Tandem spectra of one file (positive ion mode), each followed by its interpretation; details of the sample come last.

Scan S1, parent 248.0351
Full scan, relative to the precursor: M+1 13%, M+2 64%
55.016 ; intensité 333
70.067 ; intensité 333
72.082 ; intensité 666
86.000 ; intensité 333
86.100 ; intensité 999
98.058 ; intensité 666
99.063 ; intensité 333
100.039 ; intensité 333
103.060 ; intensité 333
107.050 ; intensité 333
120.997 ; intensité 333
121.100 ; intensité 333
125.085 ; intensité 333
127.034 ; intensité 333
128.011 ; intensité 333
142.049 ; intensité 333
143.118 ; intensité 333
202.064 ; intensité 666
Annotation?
Ion formula C7H15KNO4S+; adduct and structure open. This ion alone may not settle the call. Much of the strong signal is not assigned to this ion. Observed at 225 s.

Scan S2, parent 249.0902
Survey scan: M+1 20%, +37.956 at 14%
41.042 ; intensité 125
45.030 ; intensité 125
55.052 ; intensité 125
56.047 ; intensité 314
58.997 ; intensité 125
61.009 ; intensité 251
68.054 ; intensité 188
72.080 ; intensité 999 (C4H10N+ (C5H7NO4S lost))
86.986 ; intensité 125
88.023 ; intensité 188
102.037 ; intensité 188 (C4H8NS+ (C5H9NO4 lost))
102.056 ; intensité 125 (C4H8NO2+ (C5H9NO2S lost))
104.057 ; intensité 188
114.036 ; intensité 963 (C5H8NS+ (C4H9NO4 lost))
114.057 ; intensité 588
116.015 ; intensité 475
128.052 ; intensité 251 (C6H10NS+ (C3H7NO4 lost))
133.029 ; intensité 251 (C8H5O2+ (CH12N2O2S lost))
Annotation?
Ion formula probably C9H17N2O4S+. This scan alone may not settle the call. Observed at 225 s.

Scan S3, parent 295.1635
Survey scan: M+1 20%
43.016 ; intensité 35
60.043 ; intensité 176
69.067 ; intensité 35
86.095 ; intensité 608
90.035 ; intensité 71 (C6H4N+)
91.050 ; intensité 35
102.051 ; intensité 35
103.052 ; intensité 71
106.043 ; intensité 35
112.040 ; intensité 35
120.079 ; intensité 999
131.051 ; intensité 71
136.068 ; intensité 141
136.084 ; intensité 106
137.041 ; intensité 141
149.057 ; intensité 71
165.055 ; intensité 106 (C9H9O3+ (C6H14N2O lost))
166.082 ; intensité 71
What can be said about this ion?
[M+H]+ of C15H22N2O4; probably H-Tyr-Leu-OH, CC(C)CC(NC(=O)C(N)Cc1ccc(O)cc1)C(=O)O or a near isomer. Likely class: Carboxylic acids and derivatives. This scan alone may not settle the call. Observed at 225 s.
Structure candidates for C15H22N2O4 [M+H]+, most likely first: 36% H-Tyr-Leu-OH, CC(C)CC(NC(=O)C(N)Cc1ccc(O)cc1)C(=O)O; 8% H-Tyr-Ile-OH, CCC(C)C(NC(=O)C(N)Cc1ccc(O)cc1)C(=O)O; 56% other

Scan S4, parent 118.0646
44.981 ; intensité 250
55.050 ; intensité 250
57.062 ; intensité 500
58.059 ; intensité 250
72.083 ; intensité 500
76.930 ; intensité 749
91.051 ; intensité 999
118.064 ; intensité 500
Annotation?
Ion formula C8H8N+; adduct and structure open. This ion alone may not settle the call. Much of the strong signal is not assigned to this ion. Observed at 226 s.

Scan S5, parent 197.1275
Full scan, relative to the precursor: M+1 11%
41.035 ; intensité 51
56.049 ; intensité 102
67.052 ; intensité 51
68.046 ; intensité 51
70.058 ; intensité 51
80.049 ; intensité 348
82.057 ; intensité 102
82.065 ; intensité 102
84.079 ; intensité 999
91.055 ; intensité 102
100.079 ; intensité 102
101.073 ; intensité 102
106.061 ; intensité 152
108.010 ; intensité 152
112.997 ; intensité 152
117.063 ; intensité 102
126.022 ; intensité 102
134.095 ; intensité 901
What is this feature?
Ion formula C10H17N2O2+; adduct and structure open. This scan alone may not settle the call. Much of the strong signal is not assigned to this ion. Observed at 226 s.

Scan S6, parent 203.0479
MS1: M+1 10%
44.053 ; intensité 26
57.987 ; intensité 39
58.994 ; intensité 900 (C2H3S+ (C5H8N2O3 lost))
61.008 ; intensité 26
61.015 ; intensité 39
70.066 ; intensité 26
73.007 ; intensité 52
76.039 ; intensité 26
86.992 ; intensité 283
88.020 ; intensité 75
100.020 ; intensité 999 (C4H6NS+ (C3H5NO3 lost))
116.018 ; intensité 495 (C4H6NOS+ (C3H5NO2 lost))
130.061 ; intensité 39
144.014 ; intensité 52
157.071 ; intensité 39
157.087 ; intensité 39
What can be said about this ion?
Ion C7H11N2O3S+, likely [M+H]+ of C7H10N2O3S; structure open. Observed at 226 s.
Structure candidates for C7H10N2O3S [M+H]+, most likely first: 19% CC1=NC(C(=O)NCC(=O)O)CS1 (in silico); 81% other

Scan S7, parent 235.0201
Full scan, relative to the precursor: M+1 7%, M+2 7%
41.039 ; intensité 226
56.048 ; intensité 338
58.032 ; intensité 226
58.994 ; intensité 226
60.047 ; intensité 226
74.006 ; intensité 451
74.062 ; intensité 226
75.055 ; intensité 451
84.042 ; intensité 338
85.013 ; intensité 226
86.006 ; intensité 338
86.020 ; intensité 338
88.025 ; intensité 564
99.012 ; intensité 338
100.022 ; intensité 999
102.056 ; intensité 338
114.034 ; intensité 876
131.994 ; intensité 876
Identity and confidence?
Ion formula probably C7H11N2O3S2+. Observed at 226 s.

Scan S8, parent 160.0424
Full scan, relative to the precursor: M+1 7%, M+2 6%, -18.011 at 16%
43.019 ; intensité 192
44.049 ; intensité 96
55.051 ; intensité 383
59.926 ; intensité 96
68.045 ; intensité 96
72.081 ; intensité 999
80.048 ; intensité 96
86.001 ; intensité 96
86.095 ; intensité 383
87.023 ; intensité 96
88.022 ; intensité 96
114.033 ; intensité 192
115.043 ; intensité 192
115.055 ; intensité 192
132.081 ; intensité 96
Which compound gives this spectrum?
Ion formula probably C6H10NO2S+. Much of the strong signal is not assigned to this ion. Observed at 227 s.

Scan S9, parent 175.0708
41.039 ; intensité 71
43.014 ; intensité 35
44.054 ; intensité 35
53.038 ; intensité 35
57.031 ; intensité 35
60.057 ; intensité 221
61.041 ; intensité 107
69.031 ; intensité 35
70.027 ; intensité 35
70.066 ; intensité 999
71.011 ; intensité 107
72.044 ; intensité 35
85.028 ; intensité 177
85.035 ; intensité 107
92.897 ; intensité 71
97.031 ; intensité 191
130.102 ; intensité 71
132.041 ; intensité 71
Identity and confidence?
Small ions: 70.066 C4H8N+, 41.039 C3H5+. Often a marker: 70.066 (proline immonium); isomers are possible. The spectrum may be mixed. Observed at 227 s.

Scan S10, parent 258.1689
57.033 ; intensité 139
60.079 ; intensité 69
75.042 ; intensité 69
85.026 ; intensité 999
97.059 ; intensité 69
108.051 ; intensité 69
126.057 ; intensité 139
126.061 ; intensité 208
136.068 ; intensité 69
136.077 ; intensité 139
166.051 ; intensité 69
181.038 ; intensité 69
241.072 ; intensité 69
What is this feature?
Ion formula probably C13H24NO4+. Much of the strong signal is not assigned to this ion. The spectrum may be mixed. Observed at 227 s.

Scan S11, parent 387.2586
72.080 ; intensité 999 (C4H10N+)
81.070 ; intensité 250 (C6H9+)
86.091 ; intensité 250
86.099 ; intensité 250
171.138 ; intensité 250 (C10H19O2+)
171.158 ; intensité 250
185.121 ; intensité 250
189.127 ; intensité 500 (C13H17O+ (C5H18N4O4 lost))
199.137 ; intensité 500
210.066 ; intensité 250
269.130 ; intensité 250
329.093 ; intensité 250
Identity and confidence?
Ion C18H35N4O5+, likely [M+H]+ of C18H34N4O5; structure open. Likely class: Polypeptides. This scan alone may not settle the call. Observed at 227 s.
Structure candidates for C18H34N4O5 [M+H]+, most likely first: 12% CC(NC(=O)C(NC(=O)C(NC(=O)C(N)C(C)C)C(C)C)C(C)C)C(=O)O (in silico); 88% other

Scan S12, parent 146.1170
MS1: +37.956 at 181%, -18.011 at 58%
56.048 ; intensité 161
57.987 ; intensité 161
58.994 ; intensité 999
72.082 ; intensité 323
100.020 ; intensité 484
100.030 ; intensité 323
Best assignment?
Ion formula probably C7H16NO2+. Much of the strong signal is not assigned to this ion. Observed at 227 s.

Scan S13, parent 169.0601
81.038 ; intensité 500
83.058 ; intensité 500
97.077 ; intensité 999 (C5H9N2+ (C2O3 lost))
123.047 ; intensité 500
125.071 ; intensité 500 (C6H9N2O+ (CO2 lost))
Annotation?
Ion C7H9N2O3+, likely [M+H]+ of C7H8N2O3; structure open. This scan alone may not settle the call. Observed at 227 s.

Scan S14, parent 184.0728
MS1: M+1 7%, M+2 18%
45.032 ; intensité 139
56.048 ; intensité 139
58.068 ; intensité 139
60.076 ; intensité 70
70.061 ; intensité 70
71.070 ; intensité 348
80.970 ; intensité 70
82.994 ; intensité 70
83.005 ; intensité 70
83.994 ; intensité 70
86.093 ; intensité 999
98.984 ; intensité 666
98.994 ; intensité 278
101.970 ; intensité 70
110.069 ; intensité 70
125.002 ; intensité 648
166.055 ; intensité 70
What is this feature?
Ion formula C5H15NO4P+; adduct and structure open. Possibly formed in the source. Much of the strong signal is not assigned to this ion. Observed at 227 s.

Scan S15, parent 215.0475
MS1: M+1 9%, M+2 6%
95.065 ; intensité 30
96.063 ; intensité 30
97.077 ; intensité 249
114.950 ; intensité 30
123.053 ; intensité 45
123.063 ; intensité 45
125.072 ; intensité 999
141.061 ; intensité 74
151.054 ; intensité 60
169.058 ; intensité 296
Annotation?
Ion formula probably C8H11N2O3S+. This ion alone may not settle the call. Much of the strong signal is not assigned to this ion. Observed at 228 s.

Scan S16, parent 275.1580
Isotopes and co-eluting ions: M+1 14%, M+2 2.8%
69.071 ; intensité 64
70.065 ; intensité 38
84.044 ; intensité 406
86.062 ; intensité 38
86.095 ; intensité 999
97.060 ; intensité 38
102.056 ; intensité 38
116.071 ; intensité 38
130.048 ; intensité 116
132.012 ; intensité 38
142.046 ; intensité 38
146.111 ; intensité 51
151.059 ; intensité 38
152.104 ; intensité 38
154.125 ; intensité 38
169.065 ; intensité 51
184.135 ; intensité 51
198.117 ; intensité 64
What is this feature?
Ion C12H23N2O5+, likely [M+H]+ of C12H22N2O5; structure open. Much of the strong signal is not assigned to this ion. Observed at 228 s.

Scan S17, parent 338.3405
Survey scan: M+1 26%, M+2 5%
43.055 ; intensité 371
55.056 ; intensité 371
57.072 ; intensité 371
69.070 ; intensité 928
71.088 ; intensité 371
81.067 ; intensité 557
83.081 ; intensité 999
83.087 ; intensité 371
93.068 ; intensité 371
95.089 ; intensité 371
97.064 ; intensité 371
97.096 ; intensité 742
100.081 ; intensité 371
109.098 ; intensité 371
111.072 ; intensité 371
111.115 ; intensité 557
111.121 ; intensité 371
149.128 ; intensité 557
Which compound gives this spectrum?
Ion formula probably C22H44NO+. Much of the strong signal is not assigned to this ion. Observed at 228 s.

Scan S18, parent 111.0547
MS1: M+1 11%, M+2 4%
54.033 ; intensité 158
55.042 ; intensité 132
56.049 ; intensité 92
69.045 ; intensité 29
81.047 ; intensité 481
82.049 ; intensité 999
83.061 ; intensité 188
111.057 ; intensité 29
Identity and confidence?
Mass differences fit CO to 83.061. Small ions: 83.061 C4H7N2+, 56.049 C3H6N+, 54.033 C3H4N+. Observed at 228 s.

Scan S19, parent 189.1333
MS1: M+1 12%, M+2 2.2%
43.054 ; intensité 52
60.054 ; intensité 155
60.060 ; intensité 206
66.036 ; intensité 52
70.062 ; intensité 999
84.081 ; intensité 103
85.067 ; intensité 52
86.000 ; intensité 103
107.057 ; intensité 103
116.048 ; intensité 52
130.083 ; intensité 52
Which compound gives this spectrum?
Small ions: 84.081 C5H10N+. Observed at 228 s.

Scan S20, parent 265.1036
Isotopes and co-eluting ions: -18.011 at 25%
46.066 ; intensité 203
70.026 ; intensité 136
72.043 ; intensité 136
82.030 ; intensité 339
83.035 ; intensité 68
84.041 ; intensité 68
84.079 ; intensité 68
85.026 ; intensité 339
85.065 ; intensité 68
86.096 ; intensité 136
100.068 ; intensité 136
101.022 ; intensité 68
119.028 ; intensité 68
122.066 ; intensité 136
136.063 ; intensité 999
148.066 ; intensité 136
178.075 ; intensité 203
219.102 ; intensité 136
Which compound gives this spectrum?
Mass differences fit C5H7NO3 to 136.063. Small ions: 86.096 C5H12N+, 46.066 C2H8N+. Observed at 228 s.

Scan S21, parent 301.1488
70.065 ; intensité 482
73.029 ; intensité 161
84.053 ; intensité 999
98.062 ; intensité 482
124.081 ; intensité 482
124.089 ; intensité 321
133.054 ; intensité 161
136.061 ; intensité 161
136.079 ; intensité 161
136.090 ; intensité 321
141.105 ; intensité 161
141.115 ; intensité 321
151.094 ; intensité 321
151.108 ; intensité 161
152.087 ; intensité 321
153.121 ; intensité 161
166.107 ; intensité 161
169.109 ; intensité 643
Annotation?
Small ions: 73.029 C3H5O2+, 70.065 C4H8N+. Often a marker: 70.065 (proline immonium); isomers are possible. Observed at 228 s.

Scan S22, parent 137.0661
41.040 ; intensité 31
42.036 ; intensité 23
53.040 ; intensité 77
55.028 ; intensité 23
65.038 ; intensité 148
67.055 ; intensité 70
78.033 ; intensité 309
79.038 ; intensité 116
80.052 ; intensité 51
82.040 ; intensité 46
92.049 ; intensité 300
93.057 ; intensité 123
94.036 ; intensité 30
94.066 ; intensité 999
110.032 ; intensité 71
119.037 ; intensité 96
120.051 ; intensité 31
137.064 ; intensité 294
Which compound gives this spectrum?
Unassigned. Observed at 229 s.

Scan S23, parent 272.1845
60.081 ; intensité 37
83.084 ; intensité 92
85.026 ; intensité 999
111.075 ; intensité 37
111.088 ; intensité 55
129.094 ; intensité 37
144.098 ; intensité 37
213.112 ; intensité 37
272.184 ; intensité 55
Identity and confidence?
Ion formula probably C14H26NO4+. The call may need more than this one scan. Much of the strong signal is not assigned to this ion. Observed at 229 s.

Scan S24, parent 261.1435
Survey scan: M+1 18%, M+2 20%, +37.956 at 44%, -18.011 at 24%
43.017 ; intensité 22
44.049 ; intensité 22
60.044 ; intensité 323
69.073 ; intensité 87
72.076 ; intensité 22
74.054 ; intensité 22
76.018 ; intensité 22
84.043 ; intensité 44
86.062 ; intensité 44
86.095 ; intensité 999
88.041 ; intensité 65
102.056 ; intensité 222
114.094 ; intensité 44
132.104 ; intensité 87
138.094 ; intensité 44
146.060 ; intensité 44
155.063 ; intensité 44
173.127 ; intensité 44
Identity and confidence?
Ion formula C11H21N2O5+; adduct and structure open. This scan alone may not settle the call. Much of the strong signal is not assigned to this ion. Observed at 230 s.

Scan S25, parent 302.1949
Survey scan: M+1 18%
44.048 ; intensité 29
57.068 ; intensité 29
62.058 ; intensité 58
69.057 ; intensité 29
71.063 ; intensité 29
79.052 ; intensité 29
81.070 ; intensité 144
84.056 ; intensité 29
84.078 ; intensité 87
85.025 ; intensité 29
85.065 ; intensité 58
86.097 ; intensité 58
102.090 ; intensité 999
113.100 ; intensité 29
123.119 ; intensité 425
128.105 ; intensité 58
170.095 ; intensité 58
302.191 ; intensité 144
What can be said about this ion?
Small ions: 86.097 C5H12N+, 81.070 C6H9+. Observed at 230 s.

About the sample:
Species: Homo sapiens
Acquired on: ABI Sciex 6600 TripleTOF
Run details: material: Cultured cells; strain: PLC/PRF/5 (PLC) hepatocellular carcinoma cell line; genotype: wild type; chromatography: HILIC; ACQUITY UPLC BEH Amide (100 x 2.1mm,1.7um)
Study: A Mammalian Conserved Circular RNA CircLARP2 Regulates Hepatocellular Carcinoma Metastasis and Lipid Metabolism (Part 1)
